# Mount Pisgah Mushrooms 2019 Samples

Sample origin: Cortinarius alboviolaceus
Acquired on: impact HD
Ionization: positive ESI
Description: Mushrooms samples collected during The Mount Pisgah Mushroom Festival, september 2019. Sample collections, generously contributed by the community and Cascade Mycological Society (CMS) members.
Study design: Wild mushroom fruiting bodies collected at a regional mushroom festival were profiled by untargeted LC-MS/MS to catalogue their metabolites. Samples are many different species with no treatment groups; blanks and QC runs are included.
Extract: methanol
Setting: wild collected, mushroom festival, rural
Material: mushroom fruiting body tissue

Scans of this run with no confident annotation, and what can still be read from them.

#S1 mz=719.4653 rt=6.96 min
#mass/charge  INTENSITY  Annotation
120.9387  190
263.2226  260  C14H31O4+
439.2188  120
575.5023  999
576.5048  417
577.5053  137
599.5013  557  C37H68NaO4+
600.5092  290
601.5137  149
621.4854  868  C39H66NaO4+ (loss of H3PO4)
622.4868  555
623.4990  120  C39H68NaO4+ (loss of HO4P)
717.4480  147
719.4644  471  C39H69NaO8P+ (precursor)
Assignment: C39H69NaO8P+; most likely C39H69O8P as [M+Na]+. No structure assigned. This scan alone may not settle the call.

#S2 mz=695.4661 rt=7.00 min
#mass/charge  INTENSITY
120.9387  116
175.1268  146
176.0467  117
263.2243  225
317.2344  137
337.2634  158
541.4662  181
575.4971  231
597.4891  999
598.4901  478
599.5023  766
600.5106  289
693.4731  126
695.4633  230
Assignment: Ion formula C37H69NaO8P+; adduct and structure open. This scan alone may not settle the call.

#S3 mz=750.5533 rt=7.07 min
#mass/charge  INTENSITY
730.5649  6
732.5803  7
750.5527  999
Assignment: Ion formula C41H77NNaO9+; adduct and structure open. This scan alone may not settle the call.

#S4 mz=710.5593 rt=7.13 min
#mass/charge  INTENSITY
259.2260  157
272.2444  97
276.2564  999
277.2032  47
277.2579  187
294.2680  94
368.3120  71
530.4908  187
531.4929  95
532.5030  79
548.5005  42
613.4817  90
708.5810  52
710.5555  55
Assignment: Ion formula probably C41H76NO8+. This scan alone may not settle the call. Much of the strong signal is not assigned to this ion.

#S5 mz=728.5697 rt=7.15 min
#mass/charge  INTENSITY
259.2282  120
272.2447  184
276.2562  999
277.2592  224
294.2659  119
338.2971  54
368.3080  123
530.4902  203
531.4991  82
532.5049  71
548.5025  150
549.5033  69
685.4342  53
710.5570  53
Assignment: Ion formula probably C41H78NO9+. This scan alone may not settle the call. Much of the strong signal is not assigned to this ion.

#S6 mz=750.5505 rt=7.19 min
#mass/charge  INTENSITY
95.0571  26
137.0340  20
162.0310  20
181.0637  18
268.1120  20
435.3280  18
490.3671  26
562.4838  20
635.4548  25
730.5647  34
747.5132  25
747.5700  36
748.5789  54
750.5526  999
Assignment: Ion formula probably C43H76NO9+. This scan alone may not settle the call.

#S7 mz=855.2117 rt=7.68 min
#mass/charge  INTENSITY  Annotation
90.0245  30
286.9984  25
337.2637  20
355.0593  49
356.0600  63
357.0585  59  C16H14NaO8+
358.0669  22
361.0205  19
372.0938  18
373.0915  24
429.0795  18
430.0783  18
851.8251  20
855.2107  999  C42H40NaO18+ (precursor)
Assignment: Ion formula probably C42H40NaO18+.

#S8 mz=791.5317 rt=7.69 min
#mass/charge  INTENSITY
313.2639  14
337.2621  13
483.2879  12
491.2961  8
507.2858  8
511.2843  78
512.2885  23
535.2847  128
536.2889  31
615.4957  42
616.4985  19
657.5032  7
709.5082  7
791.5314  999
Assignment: Ion formula probably C45H75O11+. Another ion of the same compound would help confirm this.

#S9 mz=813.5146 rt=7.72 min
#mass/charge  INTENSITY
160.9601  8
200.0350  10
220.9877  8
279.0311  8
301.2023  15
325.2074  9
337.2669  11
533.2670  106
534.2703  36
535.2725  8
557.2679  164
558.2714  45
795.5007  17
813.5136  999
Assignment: Ion formula probably C45H74NaO11+. This scan alone may not settle the call.

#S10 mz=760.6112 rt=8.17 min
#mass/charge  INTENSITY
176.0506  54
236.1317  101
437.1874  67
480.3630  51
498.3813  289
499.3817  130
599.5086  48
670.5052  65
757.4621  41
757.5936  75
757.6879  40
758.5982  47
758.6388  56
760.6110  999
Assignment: Ion formula probably C46H82NO7+. This scan alone may not settle the call.

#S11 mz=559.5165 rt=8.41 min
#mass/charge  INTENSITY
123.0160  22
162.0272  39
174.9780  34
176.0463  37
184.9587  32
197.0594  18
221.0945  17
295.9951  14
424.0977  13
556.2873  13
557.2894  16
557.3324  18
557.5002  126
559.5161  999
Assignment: Reads as inorganic or metal-containing ion. This scan alone may not settle the call.

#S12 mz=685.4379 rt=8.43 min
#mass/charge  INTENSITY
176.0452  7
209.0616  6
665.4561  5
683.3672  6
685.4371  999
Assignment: Ion formula C42H63NaO4P+; adduct and structure open. Another ion of the same compound would help confirm this.

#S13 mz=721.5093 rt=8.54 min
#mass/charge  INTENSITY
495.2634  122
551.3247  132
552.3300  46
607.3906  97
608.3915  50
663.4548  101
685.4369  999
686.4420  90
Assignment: Ion formula probably C44H70N2O4P+. Another ion of the same compound would help confirm this. Much of the strong signal is not assigned to this ion.

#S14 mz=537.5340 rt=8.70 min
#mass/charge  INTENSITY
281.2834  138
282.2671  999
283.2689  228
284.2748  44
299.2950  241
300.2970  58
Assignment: Formula candidates: C34H69N2O2+, score 0.10. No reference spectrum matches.

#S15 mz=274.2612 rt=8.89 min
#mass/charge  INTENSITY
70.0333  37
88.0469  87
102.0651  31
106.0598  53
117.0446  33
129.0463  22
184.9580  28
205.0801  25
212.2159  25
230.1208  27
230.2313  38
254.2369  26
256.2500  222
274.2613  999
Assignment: Mass differences fit H2O to 256.2500. No formula scored well. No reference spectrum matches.

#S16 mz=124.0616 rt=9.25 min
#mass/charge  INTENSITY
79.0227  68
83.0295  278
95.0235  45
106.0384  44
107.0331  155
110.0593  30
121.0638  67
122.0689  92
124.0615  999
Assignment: Small ions: 107.0331 C3H7O4+, 95.0235 C4H3N2O+. No formula scored well. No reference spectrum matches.

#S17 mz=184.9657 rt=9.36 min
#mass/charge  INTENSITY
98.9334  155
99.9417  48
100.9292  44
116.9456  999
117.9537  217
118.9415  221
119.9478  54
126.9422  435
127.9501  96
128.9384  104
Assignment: Reads as inorganic or metal-containing ion.
